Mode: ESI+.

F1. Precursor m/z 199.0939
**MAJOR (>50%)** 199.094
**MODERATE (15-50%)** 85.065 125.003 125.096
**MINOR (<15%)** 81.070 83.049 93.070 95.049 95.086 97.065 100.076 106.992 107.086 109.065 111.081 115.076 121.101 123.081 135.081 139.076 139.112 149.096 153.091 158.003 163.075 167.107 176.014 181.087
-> Small ions: 115.076 C6H11O2+, 85.065 C5H9O+. RT = 256 s

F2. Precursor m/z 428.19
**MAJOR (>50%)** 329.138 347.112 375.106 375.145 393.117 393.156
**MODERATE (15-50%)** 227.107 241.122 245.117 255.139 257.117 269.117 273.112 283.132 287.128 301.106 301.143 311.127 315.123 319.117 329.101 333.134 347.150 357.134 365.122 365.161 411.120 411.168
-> Not annotated. RT = 257 s

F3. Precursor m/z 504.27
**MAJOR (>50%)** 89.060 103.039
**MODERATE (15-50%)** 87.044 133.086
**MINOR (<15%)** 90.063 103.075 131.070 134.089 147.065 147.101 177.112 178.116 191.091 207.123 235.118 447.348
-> Small ions: 133.086 C6H13O3+, 131.070 C6H11O3+, 103.075 C5H11O2+, 103.039 C4H7O3+, 89.060 C4H9O2+, 87.044 C4H7O2+. RT = 259 s

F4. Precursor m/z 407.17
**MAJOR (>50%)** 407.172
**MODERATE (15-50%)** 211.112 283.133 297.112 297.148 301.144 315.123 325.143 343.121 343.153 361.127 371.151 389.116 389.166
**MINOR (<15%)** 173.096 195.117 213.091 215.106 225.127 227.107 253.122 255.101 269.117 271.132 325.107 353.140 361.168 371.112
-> Not annotated. RT = 264 s

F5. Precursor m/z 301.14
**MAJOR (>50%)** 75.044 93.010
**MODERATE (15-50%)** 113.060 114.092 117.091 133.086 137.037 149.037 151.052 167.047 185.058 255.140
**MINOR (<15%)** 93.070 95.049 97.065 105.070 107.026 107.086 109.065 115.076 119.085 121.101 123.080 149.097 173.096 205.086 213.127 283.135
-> Small ions: 149.097 C10H13O+, 133.086 C6H13O3+, 123.080 C8H11O+, 121.101 C9H13+, 119.085 C9H11+, 117.091 C6H13O2+, 115.076 C6H11O2+, 114.092 C6H12NO+, 113.060 C6H9O2+, 109.065 C7H9O+, 107.086 C8H11+, 105.070 C8H9+, 97.065 C6H9O+, 95.049 C6H7O+, 93.070 C7H9+, 75.044 C3H7O2+. RT = 265 s

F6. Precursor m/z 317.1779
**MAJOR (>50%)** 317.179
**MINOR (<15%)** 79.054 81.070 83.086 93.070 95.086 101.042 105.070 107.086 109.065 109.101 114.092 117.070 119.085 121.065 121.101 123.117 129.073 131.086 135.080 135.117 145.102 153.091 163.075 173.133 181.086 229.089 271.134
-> Small ions: 173.133 C13H17+, 153.091 C9H13O2+, 145.102 C11H13+, 135.117 C10H15+, 131.086 C10H11+, 123.117 C9H15+, 121.101 C9H13+, 119.085 C9H11+, 117.070 C9H9+, 114.092 C6H12NO+, 109.101 C8H13+, 109.065 C7H9O+, 107.086 C8H11+, 105.070 C8H9+, 95.086 C7H11+, 93.070 C7H9+, 83.086 C6H11+, 81.070 C6H9+, 79.054 C6H7+. RT = 266 s

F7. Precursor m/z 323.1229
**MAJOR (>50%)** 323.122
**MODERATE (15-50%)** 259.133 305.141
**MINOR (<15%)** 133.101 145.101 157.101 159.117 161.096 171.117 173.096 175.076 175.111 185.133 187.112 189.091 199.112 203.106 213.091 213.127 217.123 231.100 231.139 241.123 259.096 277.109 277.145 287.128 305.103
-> Likely calcium adduct ion: CaC12H27O5S+. RT = 267 s

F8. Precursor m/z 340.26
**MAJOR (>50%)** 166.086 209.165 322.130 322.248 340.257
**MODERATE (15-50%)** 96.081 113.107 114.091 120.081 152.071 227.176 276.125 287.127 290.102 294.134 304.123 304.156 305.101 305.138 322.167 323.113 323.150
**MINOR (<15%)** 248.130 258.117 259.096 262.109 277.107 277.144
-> Small ions: 152.071 C8H10NO2+, 120.081 C8H10N+, 114.091 C6H12NO+, 113.107 C6H13N2+, 96.081 C6H10N+. RT = 269 s

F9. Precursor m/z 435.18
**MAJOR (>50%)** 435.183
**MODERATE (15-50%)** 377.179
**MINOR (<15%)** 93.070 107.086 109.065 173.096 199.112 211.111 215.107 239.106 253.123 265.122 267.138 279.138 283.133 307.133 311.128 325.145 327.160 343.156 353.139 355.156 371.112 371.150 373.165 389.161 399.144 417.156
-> Unassigned. RT = 271 s

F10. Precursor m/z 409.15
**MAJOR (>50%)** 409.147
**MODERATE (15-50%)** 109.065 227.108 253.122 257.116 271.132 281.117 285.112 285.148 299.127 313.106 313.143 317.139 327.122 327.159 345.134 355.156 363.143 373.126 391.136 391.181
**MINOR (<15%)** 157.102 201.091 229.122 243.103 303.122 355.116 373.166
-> Small ions: 157.102 C12H13+, 109.065 C7H9O+. RT = 276 s

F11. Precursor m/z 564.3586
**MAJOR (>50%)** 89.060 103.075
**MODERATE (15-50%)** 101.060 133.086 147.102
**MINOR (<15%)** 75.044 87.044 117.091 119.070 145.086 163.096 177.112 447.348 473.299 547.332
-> Small ions: 147.102 C7H15O3+, 145.086 C7H13O3+, 133.086 C6H13O3+, 119.070 C5H11O3+, 103.075 C5H11O2+, 101.060 C5H9O2+, 89.060 C4H9O2+, 87.044 C4H7O2+. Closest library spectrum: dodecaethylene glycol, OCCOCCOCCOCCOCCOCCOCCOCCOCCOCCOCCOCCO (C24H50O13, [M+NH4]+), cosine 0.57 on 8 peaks; too weak to name it. RT = 278 s

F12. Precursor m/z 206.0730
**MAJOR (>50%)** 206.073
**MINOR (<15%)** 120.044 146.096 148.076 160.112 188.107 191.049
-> Small ions: 146.096 C10H12N+. RT = 286 s

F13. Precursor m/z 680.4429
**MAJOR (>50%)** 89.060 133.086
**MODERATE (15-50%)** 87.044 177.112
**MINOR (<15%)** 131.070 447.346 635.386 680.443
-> Small ions: 133.086 C6H13O3+, 89.060 C4H9O2+, 87.044 C4H7O2+. RT = 288 s

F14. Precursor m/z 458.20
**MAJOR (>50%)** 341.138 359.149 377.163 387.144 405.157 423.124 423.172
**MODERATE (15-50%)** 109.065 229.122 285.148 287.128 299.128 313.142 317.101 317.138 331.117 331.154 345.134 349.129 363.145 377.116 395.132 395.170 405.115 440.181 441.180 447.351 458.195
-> Small ions: 109.065 C7H9O+. RT = 294 s

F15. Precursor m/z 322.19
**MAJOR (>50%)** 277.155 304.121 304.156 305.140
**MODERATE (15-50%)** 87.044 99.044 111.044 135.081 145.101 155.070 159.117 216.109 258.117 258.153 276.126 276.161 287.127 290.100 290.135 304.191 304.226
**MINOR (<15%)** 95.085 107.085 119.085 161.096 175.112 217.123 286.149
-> Small ions: 159.117 C12H15+, 145.101 C11H13+, 135.081 C9H11O+, 119.085 C9H11+, 111.044 C6H7O2+, 107.085 C8H11+, 99.044 C5H7O2+, 95.085 C7H11+, 87.044 C4H7O2+. RT = 303 s

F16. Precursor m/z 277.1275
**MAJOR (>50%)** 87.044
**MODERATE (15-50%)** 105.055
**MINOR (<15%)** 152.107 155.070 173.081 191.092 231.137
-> Small ions: 155.070 C8H11O3+, 105.055 C4H9O3+, 87.044 C4H7O2+. RT = 303 s

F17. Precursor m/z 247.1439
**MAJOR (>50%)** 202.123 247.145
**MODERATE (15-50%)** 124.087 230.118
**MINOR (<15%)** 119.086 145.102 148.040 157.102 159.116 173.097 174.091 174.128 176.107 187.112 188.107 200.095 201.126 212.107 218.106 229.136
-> Small ions: 174.128 C12H16N+, 159.116 C12H15+, 124.087 C6H10N3+. RT = 306 s

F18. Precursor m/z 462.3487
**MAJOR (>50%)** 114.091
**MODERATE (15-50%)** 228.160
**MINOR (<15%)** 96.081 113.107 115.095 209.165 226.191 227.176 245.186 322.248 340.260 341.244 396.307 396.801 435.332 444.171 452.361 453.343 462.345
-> Small ions: 114.091 C6H12NO+, 96.081 C6H10N+. RT = 310 s

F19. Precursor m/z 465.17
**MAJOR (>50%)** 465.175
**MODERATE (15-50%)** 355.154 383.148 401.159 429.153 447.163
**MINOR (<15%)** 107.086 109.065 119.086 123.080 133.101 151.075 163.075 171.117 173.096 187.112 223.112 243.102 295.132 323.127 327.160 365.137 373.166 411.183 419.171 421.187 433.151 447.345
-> Small ions: 171.117 C13H15+, 133.101 C10H13+, 123.080 C8H11O+, 119.086 C9H11+, 109.065 C7H9O+, 107.086 C8H11+. RT = 311 s

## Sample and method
Source given for the study: environmental samples
Mass spectrometer: Q Exactive
Setting: coral reef
Extract: PPL solid phase extraction
Material: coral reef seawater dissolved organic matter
Data set: Coral Reef DOM - HRAMP
Repository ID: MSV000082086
